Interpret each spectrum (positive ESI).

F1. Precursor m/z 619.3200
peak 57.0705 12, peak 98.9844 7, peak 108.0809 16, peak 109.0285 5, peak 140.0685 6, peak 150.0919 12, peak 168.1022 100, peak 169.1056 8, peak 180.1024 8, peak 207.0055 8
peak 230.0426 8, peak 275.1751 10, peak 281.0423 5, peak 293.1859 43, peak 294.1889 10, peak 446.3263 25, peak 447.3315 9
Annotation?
By mass alone: 150.0919 C9H12NO+, 108.0809 C7H10N+, 57.0705 C4H9+. Candidate ion formulas, none certain: C30H48N2NaO10+ 0.14. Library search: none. It comes off at 4.8 min.

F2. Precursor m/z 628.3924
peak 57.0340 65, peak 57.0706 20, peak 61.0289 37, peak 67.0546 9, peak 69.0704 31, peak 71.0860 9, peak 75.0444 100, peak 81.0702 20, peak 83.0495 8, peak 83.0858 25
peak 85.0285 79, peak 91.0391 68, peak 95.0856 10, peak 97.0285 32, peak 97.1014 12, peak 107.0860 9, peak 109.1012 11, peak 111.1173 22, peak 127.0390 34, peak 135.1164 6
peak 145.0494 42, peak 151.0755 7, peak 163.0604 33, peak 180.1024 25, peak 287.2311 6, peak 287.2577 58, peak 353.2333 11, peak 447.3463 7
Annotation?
Best ion formula, uncertain: C29H58NO13+. Confidence 0.83. It comes off at 4.9 min.
Fragment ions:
447.3463: C28H47O4+ loss of CH11NO9
287.2577: C17H35O3+
180.1024: C10H14NO2+
163.0604: C6H11O5+
151.0755: C9H11O2+
145.0494: C6H9O4+
135.1164: C10H15+
127.0390: C6H7O3+
111.1173: C8H15+
109.1012: C8H13+
107.0860: C8H11+
97.1014: C7H13+
97.0285: C5H5O2+
95.0856: C7H11+
91.0391: C3H7O3+
85.0285: C4H5O2+
83.0858: C6H11+
83.0495: C5H7O+
81.0702: C6H9+
75.0444: C3H7O2+
71.0860: C5H11+
69.0704: C5H9+
67.0546: C5H7+
61.0289: C2H5O2+
57.0706: C4H9+
57.0340: C3H5O+

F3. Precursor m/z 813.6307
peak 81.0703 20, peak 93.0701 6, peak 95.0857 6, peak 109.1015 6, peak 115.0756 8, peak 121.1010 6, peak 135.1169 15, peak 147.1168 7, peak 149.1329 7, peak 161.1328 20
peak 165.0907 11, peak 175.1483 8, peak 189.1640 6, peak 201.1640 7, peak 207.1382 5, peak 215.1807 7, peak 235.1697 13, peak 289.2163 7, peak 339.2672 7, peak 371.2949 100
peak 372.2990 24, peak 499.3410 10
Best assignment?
By mass alone: 161.1328 C12H17+, 149.1329 C11H17+, 147.1168 C11H15+, 135.1169 C10H15+, 121.1010 C9H13+, 115.0756 C6H11O2+, 109.1015 C8H13+, 95.0857 C7H11+, 93.0701 C7H9+, 81.0703 C6H9+. No confident formula. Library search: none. It comes off at 5.1 min.

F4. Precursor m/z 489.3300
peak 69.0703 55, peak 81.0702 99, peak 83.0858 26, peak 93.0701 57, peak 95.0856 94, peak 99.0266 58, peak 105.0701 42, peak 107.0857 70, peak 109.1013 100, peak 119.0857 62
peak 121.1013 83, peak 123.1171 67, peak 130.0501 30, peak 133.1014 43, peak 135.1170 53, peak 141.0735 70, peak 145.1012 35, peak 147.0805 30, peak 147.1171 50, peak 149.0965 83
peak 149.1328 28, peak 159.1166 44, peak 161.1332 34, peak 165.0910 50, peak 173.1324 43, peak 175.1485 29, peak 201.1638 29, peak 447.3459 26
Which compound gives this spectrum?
By mass alone: 173.1324 C13H17+, 161.1332 C12H17+, 159.1166 C12H15+, 149.1328 C11H17+, 149.0965 C10H13O+, 147.1171 C11H15+, 145.1012 C11H13+, 135.1170 C10H15+, 133.1014 C10H13+, 130.0501 C5H8NO3+, 123.1171 C9H15+, 121.1013 C9H13+, 119.0857 C9H11+, 109.1013 C8H13+, 107.0857 C8H11+, 105.0701 C8H9+, 95.0856 C7H11+, 93.0701 C7H9+, 83.0858 C6H11+, 81.0702 C6H9+, 69.0703 C5H9+. No confident formula. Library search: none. It comes off at 5.2 min.

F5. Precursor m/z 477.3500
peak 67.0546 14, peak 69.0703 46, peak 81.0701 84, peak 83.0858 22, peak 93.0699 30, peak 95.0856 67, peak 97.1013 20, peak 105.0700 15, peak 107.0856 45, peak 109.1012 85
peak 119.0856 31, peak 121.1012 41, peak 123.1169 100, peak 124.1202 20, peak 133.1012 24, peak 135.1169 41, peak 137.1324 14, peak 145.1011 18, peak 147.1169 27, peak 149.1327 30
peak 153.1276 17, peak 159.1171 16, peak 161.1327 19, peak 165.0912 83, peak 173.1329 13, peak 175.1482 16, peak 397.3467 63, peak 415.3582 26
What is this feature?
By mass alone: 173.1329 C13H17+, 161.1327 C12H17+, 159.1171 C12H15+, 153.1276 C10H17O+, 149.1327 C11H17+, 147.1169 C11H15+, 145.1011 C11H13+, 137.1324 C10H17+, 135.1169 C10H15+, 133.1012 C10H13+, 123.1169 C9H15+, 121.1012 C9H13+, 119.0856 C9H11+, 109.1012 C8H13+, 107.0856 C8H11+, 105.0700 C8H9+, 97.1013 C7H13+, 95.0856 C7H11+, 93.0699 C7H9+, 83.0858 C6H11+, 81.0701 C6H9+, 69.0703 C5H9+, 67.0546 C5H7+. No confident formula. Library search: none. It comes off at 5.6 min.

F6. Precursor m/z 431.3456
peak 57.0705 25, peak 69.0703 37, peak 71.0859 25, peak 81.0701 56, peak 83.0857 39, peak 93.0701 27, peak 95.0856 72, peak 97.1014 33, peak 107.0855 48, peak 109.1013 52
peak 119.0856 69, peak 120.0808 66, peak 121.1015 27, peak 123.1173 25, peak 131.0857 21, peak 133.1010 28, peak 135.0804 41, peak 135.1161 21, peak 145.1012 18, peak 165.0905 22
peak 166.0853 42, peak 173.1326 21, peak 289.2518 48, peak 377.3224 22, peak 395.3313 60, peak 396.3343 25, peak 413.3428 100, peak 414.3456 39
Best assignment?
By mass alone: 173.1326 C13H17+, 145.1012 C11H13+, 135.1161 C10H15+, 133.1010 C10H13+, 131.0857 C10H11+, 123.1173 C9H15+, 121.1015 C9H13+, 120.0808 C8H10N+, 119.0856 C9H11+, 109.1013 C8H13+, 107.0855 C8H11+, 97.1014 C7H13+, 95.0856 C7H11+, 93.0701 C7H9+, 83.0857 C6H11+, 81.0701 C6H9+, 71.0859 C5H11+, 69.0703 C5H9+, 57.0705 C4H9+. No confident formula. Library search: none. It comes off at 5.7 min.

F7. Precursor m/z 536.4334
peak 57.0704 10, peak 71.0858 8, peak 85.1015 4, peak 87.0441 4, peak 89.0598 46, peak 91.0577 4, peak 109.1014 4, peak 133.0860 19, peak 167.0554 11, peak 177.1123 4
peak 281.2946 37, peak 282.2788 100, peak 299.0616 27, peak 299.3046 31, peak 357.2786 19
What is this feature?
By mass alone: 89.0598 C4H9O2+, 71.0858 C5H11+, 57.0704 C4H9+. No confident formula. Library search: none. It comes off at 5.8 min.

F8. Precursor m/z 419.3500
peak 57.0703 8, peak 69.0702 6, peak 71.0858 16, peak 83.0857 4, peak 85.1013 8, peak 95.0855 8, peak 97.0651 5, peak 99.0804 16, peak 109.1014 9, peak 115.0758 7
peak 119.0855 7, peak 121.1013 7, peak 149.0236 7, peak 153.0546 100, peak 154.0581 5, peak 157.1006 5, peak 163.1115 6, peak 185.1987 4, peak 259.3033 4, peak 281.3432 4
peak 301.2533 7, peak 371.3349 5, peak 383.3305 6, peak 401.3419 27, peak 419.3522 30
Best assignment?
Best ion formula, uncertain: C27H47O3+. Possibly formed in the source. Confidence 0.62. It comes off at 5.9 min.
Fragment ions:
419.3522: C27H47O3+ precursor
401.3419: C27H45O2+ loss of H2O
383.3305: C27H43O+ loss of 2 H2O
301.2533: C21H33O+ loss of C6H14O2
163.1115: C11H15O+
157.1006: C12H13+
153.0546: C8H9O3+
121.1013: C9H13+
119.0855: C9H11+
115.0758: C6H11O2+
109.1014: C8H13+
99.0804: C6H11O+
97.0651: C6H9O+
95.0855: C7H11+
85.1013: C6H13+
83.0857: C6H11+
71.0858: C5H11+
69.0702: C5H9+
57.0703: C4H9+

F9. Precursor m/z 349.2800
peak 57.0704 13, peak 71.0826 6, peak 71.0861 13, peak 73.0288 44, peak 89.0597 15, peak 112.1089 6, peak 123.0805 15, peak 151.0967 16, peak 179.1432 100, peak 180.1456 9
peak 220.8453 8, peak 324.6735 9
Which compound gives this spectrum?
By mass alone: 89.0597 C4H9O2+, 73.0288 C3H5O2+, 71.0861 C5H11+, 57.0704 C4H9+. Candidate ion formulas, none certain: C16H37N4O4+ 0.09. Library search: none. It comes off at 6.2 min.

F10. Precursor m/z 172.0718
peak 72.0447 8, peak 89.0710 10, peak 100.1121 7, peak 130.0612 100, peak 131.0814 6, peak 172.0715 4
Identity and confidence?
Likely formula C6H9N3O3 ([M+H]+, ion C6H10N3O3+). Confidence 0.90. It comes off at 6.9 min.
Structure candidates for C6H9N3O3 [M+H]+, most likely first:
1-[2-(nitromethylidene)imidazolidin-1-yl]ethanone, CC(=O)N1CCNC1=C[N+](=O)[O-]: 11%
other: 89%
Fragment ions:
172.0715: C6H10N3O3+ precursor
130.0612: C4H8N3O2+ loss of C2H2O
89.0710: C3H9N2O+ loss of C3HNO2
72.0447: C3H6NO+ loss of C3H4N2O2

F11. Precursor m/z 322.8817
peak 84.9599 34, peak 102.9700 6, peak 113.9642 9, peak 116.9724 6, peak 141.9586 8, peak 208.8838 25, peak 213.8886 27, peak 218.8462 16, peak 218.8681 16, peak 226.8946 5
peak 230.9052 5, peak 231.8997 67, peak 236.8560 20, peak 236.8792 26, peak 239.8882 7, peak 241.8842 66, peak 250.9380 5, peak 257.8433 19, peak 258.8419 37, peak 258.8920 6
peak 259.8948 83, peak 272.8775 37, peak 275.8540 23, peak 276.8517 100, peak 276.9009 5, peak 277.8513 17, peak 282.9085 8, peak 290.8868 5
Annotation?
Reads as inorganic or metal-containing ion. Confidence 0.80. It comes off at 7.8 min.

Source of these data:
Sample origin: Rattus norvegicus
Instrument: Q Exactive
Study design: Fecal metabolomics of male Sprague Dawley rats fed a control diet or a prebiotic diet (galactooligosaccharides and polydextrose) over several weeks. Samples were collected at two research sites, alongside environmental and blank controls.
Material: feces
Dataset: ONR RatStudy
Tags: Sleep Deprivation
